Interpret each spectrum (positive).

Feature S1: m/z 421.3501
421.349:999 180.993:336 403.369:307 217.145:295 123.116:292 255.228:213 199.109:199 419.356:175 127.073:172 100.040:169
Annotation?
Best ion formula, uncertain: C30H45O+. This scan alone may not settle the call. Much of the strong signal is not assigned to this ion. RT 8.6 min.

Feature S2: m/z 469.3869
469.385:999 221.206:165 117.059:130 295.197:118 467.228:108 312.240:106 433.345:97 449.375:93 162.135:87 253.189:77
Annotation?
Best ion formula, uncertain: C26H54NaO5+. This ion alone may not settle the call. RT 8.6 min.

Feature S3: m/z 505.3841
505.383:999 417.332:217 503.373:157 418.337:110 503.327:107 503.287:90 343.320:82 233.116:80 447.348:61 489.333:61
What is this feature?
Best ion formula, uncertain: C29H54NaO5+. This ion alone may not settle the call. RT 8.6 min.

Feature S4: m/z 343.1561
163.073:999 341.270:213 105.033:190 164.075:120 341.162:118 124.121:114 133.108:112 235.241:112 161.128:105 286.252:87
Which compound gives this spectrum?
Best ion formula, uncertain: C20H23O5+. This scan alone may not settle the call. Much of the strong signal is not assigned to this ion. RT 8.6 min.

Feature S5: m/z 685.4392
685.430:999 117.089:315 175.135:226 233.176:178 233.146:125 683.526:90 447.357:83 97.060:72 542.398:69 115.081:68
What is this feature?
Best ion formula, uncertain: C42H63NaO4P+. This ion alone may not settle the call. RT 8.7 min.

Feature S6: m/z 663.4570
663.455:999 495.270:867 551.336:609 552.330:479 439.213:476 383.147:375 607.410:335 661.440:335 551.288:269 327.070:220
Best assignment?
Best ion formula, uncertain: C42H64O4P+. Much of the strong signal is not assigned to this ion. RT 8.7 min.

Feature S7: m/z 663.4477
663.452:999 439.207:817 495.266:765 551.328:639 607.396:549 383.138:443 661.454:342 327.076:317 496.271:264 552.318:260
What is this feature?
Best ion formula, uncertain: C42H64O4P+. Estimated probability 0.87. RT 8.8 min.
Candidates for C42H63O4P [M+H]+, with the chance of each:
- Tris(2,4-di-tert-butylphenyl)phosphate, CC(C)(C)c1ccc(OP(=O)(Oc2ccc(C(C)(C)C)cc2C(C)(C)C)Oc2ccc(C(C)(C)C)cc2C(C)(C)C)c(C(C)(C)C)c1 (19%)
- tris(2,6-ditert-butylphenyl) phosphate, CC(C)(C)c1cccc(C(C)(C)C)c1OP(=O)(Oc1c(C(C)(C)C)cccc1C(C)(C)C)Oc1c(C(C)(C)C)cccc1C(C)(C)C (3%)
- something else (78%)
Peaks:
- 663.452: precursor
- 607.396: C38H56O4P+ (loss of C4H8)
- 551.328: C34H48O4P+
- 495.266: C30H40O4P+
- 439.207: C26H32O4P+
- 383.138: C22H24O4P+
- 327.076: C18H16O4P+

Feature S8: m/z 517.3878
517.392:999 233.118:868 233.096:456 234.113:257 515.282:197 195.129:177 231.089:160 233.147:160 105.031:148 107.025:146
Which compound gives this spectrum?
Ion formula C30H54NaO5+; adduct and structure open. This scan alone may not settle the call. RT 8.8 min.

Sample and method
Species: Homo sapiens
Mass spectrometer: maXis
Clinical group: deceased
Extract: 80% methanol
Method: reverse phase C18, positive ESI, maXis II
Treatment: decomposition of donor body outdoors
Material: skin swab
Study: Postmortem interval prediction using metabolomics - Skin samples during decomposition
